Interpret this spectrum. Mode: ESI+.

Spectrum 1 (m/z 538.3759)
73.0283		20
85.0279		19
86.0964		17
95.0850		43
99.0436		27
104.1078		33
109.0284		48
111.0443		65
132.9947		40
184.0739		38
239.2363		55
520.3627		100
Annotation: Small ions: 111.0443 C6H7O2+, 109.0284 C6H5O2+, 95.0850 C7H11+, 86.0964 C5H12N+, 85.0279 C4H5O2+, 73.0283 C3H5O2+. It comes off at 15.4 min.

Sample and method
Organism: Dichothrix
Acquired on: impact II
Preparation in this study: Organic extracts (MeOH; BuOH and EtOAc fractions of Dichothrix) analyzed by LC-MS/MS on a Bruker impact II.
Extract: butanol
Dataset: Sea Urchin Feeding studies
Keywords: cyanobacteria, algae, sea urchin, molassamide, dictyol B
